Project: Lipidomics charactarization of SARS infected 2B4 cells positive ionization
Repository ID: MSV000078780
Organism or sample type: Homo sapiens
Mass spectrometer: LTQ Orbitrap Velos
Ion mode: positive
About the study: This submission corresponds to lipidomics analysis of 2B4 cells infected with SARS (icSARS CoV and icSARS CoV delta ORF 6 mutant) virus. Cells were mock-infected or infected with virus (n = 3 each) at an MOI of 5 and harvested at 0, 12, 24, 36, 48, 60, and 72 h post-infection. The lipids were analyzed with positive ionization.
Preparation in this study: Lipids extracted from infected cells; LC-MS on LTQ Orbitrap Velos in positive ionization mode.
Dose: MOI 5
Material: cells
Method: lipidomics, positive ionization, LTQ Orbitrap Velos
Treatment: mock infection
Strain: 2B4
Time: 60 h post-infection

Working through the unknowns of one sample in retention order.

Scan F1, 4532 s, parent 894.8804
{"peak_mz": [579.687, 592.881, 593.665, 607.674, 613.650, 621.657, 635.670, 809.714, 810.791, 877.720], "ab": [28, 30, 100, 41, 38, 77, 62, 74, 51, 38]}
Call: Best ion formula, uncertain: C57H116NO5+.

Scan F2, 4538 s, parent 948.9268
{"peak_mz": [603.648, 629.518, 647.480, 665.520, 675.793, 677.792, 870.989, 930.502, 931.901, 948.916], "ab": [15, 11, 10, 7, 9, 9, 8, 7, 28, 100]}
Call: Best ion formula, uncertain: C61H122NO5+.

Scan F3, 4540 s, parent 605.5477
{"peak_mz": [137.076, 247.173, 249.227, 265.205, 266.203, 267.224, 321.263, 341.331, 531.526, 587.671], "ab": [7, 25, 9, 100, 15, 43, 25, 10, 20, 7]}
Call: Composition C39H73O4+; not identified further. A better scan would help confirm this.

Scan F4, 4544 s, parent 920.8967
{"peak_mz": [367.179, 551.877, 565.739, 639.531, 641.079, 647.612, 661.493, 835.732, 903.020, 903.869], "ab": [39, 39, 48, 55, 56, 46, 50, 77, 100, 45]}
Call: Best ion formula, uncertain: C59H118NO5+.

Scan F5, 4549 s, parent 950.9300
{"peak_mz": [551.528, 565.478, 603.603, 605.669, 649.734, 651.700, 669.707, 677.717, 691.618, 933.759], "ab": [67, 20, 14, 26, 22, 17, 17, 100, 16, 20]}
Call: Best ion formula, uncertain: C61H122NO5+. What was isolated is the M+2 isotope of that ion.

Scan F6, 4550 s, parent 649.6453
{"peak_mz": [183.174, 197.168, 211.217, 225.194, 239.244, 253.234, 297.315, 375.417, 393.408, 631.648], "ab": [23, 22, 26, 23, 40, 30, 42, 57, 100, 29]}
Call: Best ion formula, uncertain: C43H85O3+.

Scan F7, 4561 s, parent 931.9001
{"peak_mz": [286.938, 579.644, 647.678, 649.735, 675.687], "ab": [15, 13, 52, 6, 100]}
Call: Best ion formula, uncertain: C61H119O5+. A better scan would help confirm this.

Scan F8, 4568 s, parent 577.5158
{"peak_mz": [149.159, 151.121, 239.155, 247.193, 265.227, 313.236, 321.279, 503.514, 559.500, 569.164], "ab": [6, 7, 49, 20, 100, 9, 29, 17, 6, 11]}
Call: Best ion formula, uncertain: C37H69O4+.

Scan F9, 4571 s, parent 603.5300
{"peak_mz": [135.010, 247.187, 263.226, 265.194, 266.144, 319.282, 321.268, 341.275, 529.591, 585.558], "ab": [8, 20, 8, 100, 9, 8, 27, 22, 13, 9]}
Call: Ion C39H71O4+, likely [M+H-H2O]+ of C39H72O5; structure open. A better scan would help confirm this.
Annotated peaks: 319.282: C18H39O4+ | 265.194: C20H25+

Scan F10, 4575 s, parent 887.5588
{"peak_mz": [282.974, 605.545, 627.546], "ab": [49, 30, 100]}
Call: Best ion formula, uncertain: C52H80NaO10+. A better scan would help confirm this.

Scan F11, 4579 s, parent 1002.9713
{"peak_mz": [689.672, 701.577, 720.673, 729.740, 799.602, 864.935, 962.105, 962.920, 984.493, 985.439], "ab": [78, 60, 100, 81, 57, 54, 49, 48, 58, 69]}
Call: Best ion formula, uncertain: C65H128NO5+. A better scan would help confirm this.

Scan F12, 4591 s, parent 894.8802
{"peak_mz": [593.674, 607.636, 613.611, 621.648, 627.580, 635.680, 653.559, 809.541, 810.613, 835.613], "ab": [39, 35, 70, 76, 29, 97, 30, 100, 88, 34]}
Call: Best ion formula, uncertain: C57H116NO5+.

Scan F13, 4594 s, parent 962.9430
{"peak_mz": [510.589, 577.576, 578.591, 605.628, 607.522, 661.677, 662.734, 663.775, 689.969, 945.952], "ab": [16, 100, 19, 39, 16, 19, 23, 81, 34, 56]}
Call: Best ion formula, uncertain: C62H124NO5+. A better scan would help confirm this.

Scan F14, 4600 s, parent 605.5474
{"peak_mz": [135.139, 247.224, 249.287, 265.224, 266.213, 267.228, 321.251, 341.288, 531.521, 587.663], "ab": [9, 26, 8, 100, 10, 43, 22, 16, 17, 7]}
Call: Composition C39H73O4+; not identified further. A better scan would help confirm this.

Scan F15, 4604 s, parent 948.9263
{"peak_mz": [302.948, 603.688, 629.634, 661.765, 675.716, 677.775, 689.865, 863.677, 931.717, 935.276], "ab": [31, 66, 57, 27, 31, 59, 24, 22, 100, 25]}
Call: Best ion formula, uncertain: C61H122NO5+. A better scan would help confirm this.
